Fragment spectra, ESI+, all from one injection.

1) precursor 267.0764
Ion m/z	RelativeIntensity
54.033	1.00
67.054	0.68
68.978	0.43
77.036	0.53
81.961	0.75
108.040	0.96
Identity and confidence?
Tentative composition C15H11N2O3+. This scan alone may not settle the call. Much of the strong signal is not assigned to this ion. It comes off at 0.6 min.

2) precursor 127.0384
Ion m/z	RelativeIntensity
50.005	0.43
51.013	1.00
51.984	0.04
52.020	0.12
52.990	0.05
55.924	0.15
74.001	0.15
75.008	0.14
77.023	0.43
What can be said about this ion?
Tentative composition C6H7O3+. Much of the strong signal is not assigned to this ion. It comes off at 0.9 min.

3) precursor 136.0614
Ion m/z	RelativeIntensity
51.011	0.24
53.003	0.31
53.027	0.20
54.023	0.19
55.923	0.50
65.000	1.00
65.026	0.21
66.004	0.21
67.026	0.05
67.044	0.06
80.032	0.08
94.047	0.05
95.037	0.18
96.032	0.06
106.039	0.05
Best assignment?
The ion is C5H6N5+. This scan alone may not settle the call. Much of the strong signal is not assigned to this ion. It comes off at 0.7 min.

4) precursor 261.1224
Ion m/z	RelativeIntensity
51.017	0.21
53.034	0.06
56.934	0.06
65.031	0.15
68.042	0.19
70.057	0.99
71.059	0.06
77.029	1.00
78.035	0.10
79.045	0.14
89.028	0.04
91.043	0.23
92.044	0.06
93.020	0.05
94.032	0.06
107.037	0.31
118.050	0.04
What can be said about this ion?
The ion is C14H17N2O3+. This scan alone may not settle the call. Much of the strong signal is not assigned to this ion. It comes off at 0.9 min.

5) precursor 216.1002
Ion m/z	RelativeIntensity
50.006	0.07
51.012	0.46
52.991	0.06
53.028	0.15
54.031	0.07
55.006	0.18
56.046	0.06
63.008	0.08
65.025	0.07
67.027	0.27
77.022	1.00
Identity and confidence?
Tentative composition C13H14NO2+. This scan alone may not settle the call. Much of the strong signal is not assigned to this ion. It comes off at 0.8 min.

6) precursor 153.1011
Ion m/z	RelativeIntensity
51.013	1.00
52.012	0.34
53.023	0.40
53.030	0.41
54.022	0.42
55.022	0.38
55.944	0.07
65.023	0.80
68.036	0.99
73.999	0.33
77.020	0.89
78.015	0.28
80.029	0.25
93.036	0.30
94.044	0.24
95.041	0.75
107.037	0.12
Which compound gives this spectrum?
Tentative composition C8H13N2O+. Another ion of the same compound would help confirm this. Much of the strong signal is not assigned to this ion. It comes off at 0.9 min.

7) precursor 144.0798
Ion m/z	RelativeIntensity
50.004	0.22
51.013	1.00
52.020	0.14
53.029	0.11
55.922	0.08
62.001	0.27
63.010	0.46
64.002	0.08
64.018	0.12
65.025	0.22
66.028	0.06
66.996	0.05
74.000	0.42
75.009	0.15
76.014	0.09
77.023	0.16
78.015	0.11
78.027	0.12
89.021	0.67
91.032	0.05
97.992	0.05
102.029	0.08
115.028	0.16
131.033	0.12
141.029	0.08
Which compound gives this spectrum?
The ion is C10H10N+. This scan alone may not settle the call. Much of the strong signal is not assigned to this ion. It comes off at 0.8 min.

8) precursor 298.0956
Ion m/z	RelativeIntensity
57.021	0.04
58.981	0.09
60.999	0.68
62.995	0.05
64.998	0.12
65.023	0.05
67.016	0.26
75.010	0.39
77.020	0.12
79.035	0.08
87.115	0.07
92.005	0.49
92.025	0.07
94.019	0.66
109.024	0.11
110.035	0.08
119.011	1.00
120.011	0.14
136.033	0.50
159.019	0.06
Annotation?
Ion C11H16N5O3S+, likely [M+H]+ of C11H15N5O3S; structure open. Class: 5'-deoxyribonucleosides. This scan alone may not settle the call. Confidence 0.92. It comes off at 0.8 min.
Possible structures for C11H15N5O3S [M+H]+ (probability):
- 5'-methylthioadenosine, CSCC1OC(n2cnc3c(N)ncnc32)C(O)C1O 0.48
- none of these 0.52
Assigned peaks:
- 65.023 CH5O3+
- 92.025 C4H2N3+
- 110.035 C4H4N3O+

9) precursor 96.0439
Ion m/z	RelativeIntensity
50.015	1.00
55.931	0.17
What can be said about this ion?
The ion is C5H6NO+. This scan alone may not settle the call. Confidence 0.97. It comes off at 0.6 min.

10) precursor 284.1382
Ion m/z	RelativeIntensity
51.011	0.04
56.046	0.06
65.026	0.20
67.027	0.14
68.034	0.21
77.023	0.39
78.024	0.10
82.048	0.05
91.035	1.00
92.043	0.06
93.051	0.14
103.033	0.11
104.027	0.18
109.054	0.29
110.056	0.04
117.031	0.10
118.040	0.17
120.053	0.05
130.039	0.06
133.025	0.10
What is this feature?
The ion is C16H18N3O2+. This scan alone may not settle the call. Much of the strong signal is not assigned to this ion. It comes off at 0.8 min.

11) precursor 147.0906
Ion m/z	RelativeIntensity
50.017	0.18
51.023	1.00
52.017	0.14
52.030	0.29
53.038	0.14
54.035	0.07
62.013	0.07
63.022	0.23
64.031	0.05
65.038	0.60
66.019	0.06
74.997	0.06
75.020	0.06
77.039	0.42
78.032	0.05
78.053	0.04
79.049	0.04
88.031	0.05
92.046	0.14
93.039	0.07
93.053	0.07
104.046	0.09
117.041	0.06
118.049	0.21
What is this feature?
Tentatively Dimethylbenzimidazole, Cc1cc2nc[nH]c2cc1C (C9H10N2, [M+H]+). Confidence 0.51. It comes off at 0.7 min.
Possible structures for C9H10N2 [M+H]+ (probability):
- Dimethylbenzimidazole, Cc1cc2nc[nH]c2cc1C 0.51
- 1,3-Dimethylpyrrolo[1,2-a]pyrazine, Cc1cn2cccc2c(C)n1 0.06
- 3,4-Dimethylpyrrolo[1,2-a]pyrazine, Cc1ncc2cccn2c1C 0.05
- none of these 0.38
Assigned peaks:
- 51.023 C4H3+ loss of C5H8N2
- 52.017 C3H2N+ loss of C6H9N
- 53.038 C4H5+ loss of C5H6N2
- 63.022 C5H3+ loss of C4H8N2
- 65.038 C5H5+ loss of C4H6N2
- 77.039 C6H5+ loss of C3H6N2

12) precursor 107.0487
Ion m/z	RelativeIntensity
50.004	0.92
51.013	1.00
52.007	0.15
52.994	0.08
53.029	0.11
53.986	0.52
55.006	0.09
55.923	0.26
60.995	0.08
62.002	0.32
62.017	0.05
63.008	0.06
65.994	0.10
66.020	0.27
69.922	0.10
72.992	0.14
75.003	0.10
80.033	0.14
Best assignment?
Tentative composition C7H7O+. This scan alone may not settle the call. Much of the strong signal is not assigned to this ion. It comes off at 0.8 min.

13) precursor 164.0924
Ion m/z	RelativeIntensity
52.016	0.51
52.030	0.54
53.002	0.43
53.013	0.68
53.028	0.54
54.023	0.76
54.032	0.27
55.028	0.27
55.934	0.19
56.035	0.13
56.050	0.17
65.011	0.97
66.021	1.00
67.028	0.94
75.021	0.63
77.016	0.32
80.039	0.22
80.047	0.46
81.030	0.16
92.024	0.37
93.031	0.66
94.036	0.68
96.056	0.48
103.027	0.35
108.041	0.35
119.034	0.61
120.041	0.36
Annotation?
Tentatively 6-dimethylaminopurine, CN(C)c1ncnc2nc[nH]c12 (C7H9N5, [M+H]+). Much of the strong signal is not assigned to this ion. It comes off at 0.6 min.

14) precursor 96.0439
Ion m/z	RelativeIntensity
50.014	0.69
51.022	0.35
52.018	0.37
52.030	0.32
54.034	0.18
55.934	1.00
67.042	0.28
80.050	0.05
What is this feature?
Tentative composition C5H6NO+. Confidence 0.60. It comes off at 0.7 min.
Assigned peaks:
- 51.022 C4H3+ loss of CH3NO
- 52.018 C3H2N+ loss of C2H4O
- 54.034 C3H4N+ loss of C2H2O

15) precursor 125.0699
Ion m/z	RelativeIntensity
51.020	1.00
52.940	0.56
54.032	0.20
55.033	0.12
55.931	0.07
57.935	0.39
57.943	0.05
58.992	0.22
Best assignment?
Tentative composition C6H9N2O+. This scan alone may not settle the call. Much of the strong signal is not assigned to this ion. It comes off at 0.7 min.

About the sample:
Sample origin: Antarctic bacteria
Mass spectrometer: Agilent QTOF
Medium: M2
Dataset: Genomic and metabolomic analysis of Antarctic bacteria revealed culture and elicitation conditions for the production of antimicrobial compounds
Tags: Metabolome, Antarctic, Bacteria
